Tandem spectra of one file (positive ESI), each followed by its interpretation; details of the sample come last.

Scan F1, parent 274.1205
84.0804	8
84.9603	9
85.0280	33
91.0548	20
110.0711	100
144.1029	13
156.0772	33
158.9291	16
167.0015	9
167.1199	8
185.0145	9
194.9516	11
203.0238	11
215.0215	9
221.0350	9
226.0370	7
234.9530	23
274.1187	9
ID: Tentatively O=C(Cc1ccccc1)NC(Cc1cnc[nH]1)C(=O)O (C14H15N3O3, [M+H]+). Likely class: Carboxylic acids and derivatives. RT 0.8 min.
Candidates for C14H15N3O3 [M+H]+, with the chance of each: O=C(Cc1ccccc1)NC(Cc1cnc[nH]1)C(=O)O: 0.57; not listed: 0.43
Assigned peaks: 274.1187 precursor; 156.0772 C6H10N3O2+; 110.0711 C5H8N3+; 91.0548 C7H7+; 85.0280 C4H5O2+; 84.0804 C5H10N+

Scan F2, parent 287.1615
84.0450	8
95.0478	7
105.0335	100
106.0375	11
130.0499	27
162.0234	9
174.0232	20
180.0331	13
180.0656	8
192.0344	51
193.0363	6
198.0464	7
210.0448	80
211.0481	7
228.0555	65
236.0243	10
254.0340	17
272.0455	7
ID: Small ions: 130.0499 C5H8NO3+, 84.0450 C4H6NO+. Formula: undetermined. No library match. RT 1.5 min.

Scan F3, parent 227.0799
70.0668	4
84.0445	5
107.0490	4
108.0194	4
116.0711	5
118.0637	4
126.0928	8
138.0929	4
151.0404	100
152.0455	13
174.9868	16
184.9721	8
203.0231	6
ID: Tentatively Tryptophan, NC(Cc1c[nH]c2ccccc12)C(=O)O (C11H12N2O2, [M+Na]+). Likely class: Indoles and derivatives. This ion alone may not settle the call. RT 0.8 min.
Assigned peaks: 151.0404 C9H6NNa+•; 116.0711 C5H10NO2+; 84.0445 C4H6NO+

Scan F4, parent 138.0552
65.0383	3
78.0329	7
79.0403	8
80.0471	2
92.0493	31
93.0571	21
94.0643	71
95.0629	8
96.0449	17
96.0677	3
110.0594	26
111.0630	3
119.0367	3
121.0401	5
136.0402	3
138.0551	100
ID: Ion formula C7H8NO2+; adduct and structure open. A better scan would help confirm this. RT 0.3 min.

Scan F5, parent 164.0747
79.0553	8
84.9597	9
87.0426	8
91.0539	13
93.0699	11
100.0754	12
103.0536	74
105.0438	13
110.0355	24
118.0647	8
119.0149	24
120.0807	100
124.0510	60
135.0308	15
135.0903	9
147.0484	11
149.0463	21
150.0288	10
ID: Best ion formula, uncertain: C6H14NO2S+. The call may need more than this one scan. Some main peaks are unassigned, so the spectrum may be mixed. RT 0.4 min.

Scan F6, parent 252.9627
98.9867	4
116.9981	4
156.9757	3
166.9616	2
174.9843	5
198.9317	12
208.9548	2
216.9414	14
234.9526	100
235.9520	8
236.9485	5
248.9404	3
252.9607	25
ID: Likely inorganic or metal-containing ion. RT 0.1 min.

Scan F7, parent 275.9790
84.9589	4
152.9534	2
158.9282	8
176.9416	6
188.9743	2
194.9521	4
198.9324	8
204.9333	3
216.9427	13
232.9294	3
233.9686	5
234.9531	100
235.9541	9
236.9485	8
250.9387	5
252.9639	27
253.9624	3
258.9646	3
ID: Likely inorganic or metal-containing ion. RT 0.2 min.

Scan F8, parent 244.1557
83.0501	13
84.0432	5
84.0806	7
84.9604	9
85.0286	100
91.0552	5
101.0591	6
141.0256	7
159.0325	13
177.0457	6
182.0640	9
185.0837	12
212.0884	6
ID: Ion formula C12H22NO4+; adduct and structure open. Likely class: Fatty Acyls. A better scan would help confirm this. RT 1.0 min.
Assigned peaks: 101.0591 C5H9O2+; 91.0552 C7H7+; 85.0286 C4H5O2+; 84.0806 C5H10N+; 83.0501 C5H7O+

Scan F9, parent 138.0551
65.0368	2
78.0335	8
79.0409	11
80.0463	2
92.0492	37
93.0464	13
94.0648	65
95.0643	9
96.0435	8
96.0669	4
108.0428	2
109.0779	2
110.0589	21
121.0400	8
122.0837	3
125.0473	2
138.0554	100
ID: Ion formula C7H8NO2+; adduct and structure open. Likely class: Pyridines and derivatives. A better scan would help confirm this. RT 0.3 min.
Assigned peaks: 138.0554 precursor; 94.0648 C6H8N+ (CO2 lost); 92.0492 C6H6N+ (CH2O2 lost); 78.0335 C5H4N+ (C2H4O2 lost)

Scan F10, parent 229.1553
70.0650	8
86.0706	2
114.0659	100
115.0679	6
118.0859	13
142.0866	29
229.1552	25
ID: Best ion formula, uncertain: C11H21N2O3+. A better scan would help confirm this. Some main peaks are unassigned, so the spectrum may be mixed. RT 0.3 min.

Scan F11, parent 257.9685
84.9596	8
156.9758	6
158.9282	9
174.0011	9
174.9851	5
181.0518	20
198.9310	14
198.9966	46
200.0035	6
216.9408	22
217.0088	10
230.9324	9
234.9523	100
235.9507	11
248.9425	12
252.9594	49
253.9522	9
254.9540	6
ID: Likely inorganic or metal-containing ion. RT 0.1 min.

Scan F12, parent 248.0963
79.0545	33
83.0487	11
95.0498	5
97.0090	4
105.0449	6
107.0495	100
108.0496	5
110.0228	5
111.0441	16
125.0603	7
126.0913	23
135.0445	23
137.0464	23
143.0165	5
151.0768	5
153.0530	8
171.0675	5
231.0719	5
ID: Best ion formula, uncertain: C10H18NO4S+. RT 0.6 min.
Assigned peaks: 151.0768 C9H11O2+ (CH7NO2S lost); 143.0165 C6H7O2S+; 135.0445 C8H7O2+; 125.0603 C7H9O2+; 111.0441 C6H7O2+; 107.0495 C7H7O+; 95.0498 C6H7O+; 83.0487 C5H7O+; 79.0545 C6H7+

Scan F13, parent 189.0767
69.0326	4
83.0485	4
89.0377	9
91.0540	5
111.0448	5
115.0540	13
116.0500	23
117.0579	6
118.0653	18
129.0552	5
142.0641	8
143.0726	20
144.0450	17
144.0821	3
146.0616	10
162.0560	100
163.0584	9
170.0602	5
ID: Best ion formula, uncertain: C8H13O5+. The call may need more than this one scan. Some main peaks are unassigned, so the spectrum may be mixed. RT 1.1 min.

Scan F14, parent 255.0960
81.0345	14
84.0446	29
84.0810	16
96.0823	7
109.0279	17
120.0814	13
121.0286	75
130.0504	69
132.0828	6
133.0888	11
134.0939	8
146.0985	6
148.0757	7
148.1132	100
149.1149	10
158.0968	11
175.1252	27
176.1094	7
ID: Small ions: 130.0504 C5H8NO3+, 84.0810 C5H10N+, 84.0446 C4H6NO+, 81.0345 C5H5O+. Formula: undetermined. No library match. RT 0.7 min.

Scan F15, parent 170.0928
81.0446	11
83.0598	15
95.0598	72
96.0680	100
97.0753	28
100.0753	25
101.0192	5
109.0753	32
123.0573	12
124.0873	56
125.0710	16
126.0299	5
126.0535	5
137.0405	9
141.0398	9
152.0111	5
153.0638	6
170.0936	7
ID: [M+H]+ of C7H11N3O2, probably 3-methylhistidine, Cn1cncc1CC(N)C(=O)O. Likely class: Carboxylic acids and derivatives. RT 0.3 min.
Candidates for C7H11N3O2 [M+H]+, with the chance of each: 3-methylhistidine, Cn1cncc1CC(N)C(=O)O: 0.73; 1-Methyl-L-histidine, Cn1cnc(CC(N)C(=O)O)c1: 0.05; not listed: 0.22
Assigned peaks: 170.0936 precursor; 126.0299 C4H4N3O2+ (C3H8 lost); 125.0710 C6H9N2O+ (CH3NO lost); 124.0873 C6H10N3+ (CH2O2 lost); 100.0753 C5H10NO+ (C2H2N2O lost); 95.0598 C5H7N2+ (*Cc1cncn1C); 83.0598 C4H7N2+ (*c1cncn1C); 81.0446 C4H5N2+ (*c1cncn1C)

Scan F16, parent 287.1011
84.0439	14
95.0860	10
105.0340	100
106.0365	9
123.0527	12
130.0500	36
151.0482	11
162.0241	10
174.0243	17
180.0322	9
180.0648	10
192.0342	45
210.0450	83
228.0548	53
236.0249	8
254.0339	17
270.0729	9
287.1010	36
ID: [M+Na]+ of C13H16N2O4, probably Phenylacetylglutamine, NC(=O)CCC(NC(=O)Cc1ccccc1)C(=O)O. RT 1.5 min.

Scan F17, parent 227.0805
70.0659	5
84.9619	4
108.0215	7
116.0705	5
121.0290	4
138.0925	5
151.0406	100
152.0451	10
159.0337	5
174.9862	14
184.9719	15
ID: Ion C11H12N2NaO2+, likely [M+Na]+ of C11H12N2O2; structure open. This ion alone may not settle the call. RT 0.9 min.
Assigned peaks: 151.0406 C9H6NNa+•; 121.0290 C7H5O2+; 116.0705 C5H10NO2+; 70.0659 C4H8N+

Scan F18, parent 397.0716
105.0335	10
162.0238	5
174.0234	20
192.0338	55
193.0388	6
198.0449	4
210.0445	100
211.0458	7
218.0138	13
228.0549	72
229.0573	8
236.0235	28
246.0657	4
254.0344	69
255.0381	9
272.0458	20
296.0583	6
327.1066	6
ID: Candidate ion formulas, none certain: C16H17N2O8S+, score 0.58. Top candidate: [M+H]+ of C16H16N2O8S. Assuming C16H17N2O8S+: fragment formulas: 296.0583 C13H14NO5S+, 254.0344 C7H12NO7S+, 236.0235 C7H10NO6S+, 218.0138 C7H8NO5S+, 210.0445 C6H12NO5S+, 192.0338 C6H10NO4S+, 174.0234 C6H8NO3S+, 105.0335 C7H5O+. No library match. RT 1.4 min.

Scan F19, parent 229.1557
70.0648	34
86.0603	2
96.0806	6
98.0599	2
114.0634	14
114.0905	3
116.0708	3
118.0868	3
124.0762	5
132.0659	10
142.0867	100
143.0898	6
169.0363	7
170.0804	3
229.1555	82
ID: Tentatively Tmap, CC(C(=O)N1CCCC1C(=O)[O-])[N+](C)(C)C (C11H21N2O3, [M]+). Likely class: Carboxylic acids and derivatives. RT 0.3 min.
Candidates for C11H20N2O3 [M]+, with the chance of each: Tmap, CC(C(=O)N1CCCC1C(=O)[O-])[N+](C)(C)C: 0.66; not listed: 0.34
Assigned peaks: 229.1555 precursor; 142.0867 C7H12NO2+ (C4H9NO lost); 132.0659 C5H10NO3+ (C6H11N lost); 124.0762 C7H10NO+; 96.0806 C6H10N+; 70.0648 C4H8N+

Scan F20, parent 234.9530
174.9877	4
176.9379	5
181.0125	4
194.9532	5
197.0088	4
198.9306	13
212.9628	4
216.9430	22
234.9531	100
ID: Likely inorganic or metal-containing ion. RT 0.1 min.

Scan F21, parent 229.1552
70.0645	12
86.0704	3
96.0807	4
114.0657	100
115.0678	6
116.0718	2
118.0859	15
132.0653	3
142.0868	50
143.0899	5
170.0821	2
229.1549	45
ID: Best ion formula, uncertain: C11H21N2O3+. A better scan would help confirm this. RT 0.3 min.

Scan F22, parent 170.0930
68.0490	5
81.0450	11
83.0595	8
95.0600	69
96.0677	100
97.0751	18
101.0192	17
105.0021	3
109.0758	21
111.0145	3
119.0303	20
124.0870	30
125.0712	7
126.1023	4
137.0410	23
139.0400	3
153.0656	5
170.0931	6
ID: [M+H]+ of C7H11N3O2, probably 3-methylhistidine, Cn1cncc1CC(N)C(=O)O. Likely class: Carboxylic acids and derivatives. RT 0.2 min.
Candidates for C7H11N3O2 [M+H]+, with the chance of each: 3-methylhistidine, Cn1cncc1CC(N)C(=O)O: 0.73; 1-Methyl-L-histidine, Cn1cnc(CC(N)C(=O)O)c1: 0.05; not listed: 0.22
Assigned peaks: 170.0931 precursor; 153.0656 C7H9N2O2+ (NH3 lost); 126.1023 C6H12N3+ (CO2 lost); 125.0712 C6H9N2O+ (CH3NO lost); 124.0870 C6H10N3+ (CH2O2 lost); 109.0758 C6H9N2+ (CH3NO2 lost); 95.0600 C5H7N2+ (*Cc1cncn1C); 81.0450 C4H5N2+ (*c1cncn1C); 68.0490 C4H6N+

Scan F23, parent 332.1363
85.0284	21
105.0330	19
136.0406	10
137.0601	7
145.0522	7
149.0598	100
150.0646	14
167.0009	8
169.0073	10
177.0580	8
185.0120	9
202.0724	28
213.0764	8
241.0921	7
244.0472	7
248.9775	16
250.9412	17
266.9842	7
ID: Best ion formula, uncertain: C14H22NO8+. RT 0.8 min.
Assigned peaks: 244.0472 C9H10NO7+ (C5H12O lost); 241.0921 C8H17O8+ (C6H5N lost); 213.0764 C10H13O5+; 202.0724 C8H12NO5+; 149.0598 C9H9O2+; 137.0601 C8H9O2+; 105.0330 C7H5O+; 85.0284 C4H5O2+

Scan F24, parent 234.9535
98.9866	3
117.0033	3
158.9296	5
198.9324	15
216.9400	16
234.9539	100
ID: Likely inorganic or metal-containing ion. RT 0.0 min.

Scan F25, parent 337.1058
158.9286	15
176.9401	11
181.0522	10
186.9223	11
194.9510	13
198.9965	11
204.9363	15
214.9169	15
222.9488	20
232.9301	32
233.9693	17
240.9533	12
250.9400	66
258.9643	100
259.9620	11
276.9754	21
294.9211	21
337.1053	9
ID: Best ion formula, uncertain: C18H18NaO5+. This ion alone may not settle the call. Some main peaks are unassigned, so the spectrum may be mixed. RT 0.0 min.

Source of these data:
Sample origin: Homo sapiens
Acquired on: impact
Method: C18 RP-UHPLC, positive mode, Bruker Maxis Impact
Clinical group: type 1 diabetes
Material: Urine
Dataset: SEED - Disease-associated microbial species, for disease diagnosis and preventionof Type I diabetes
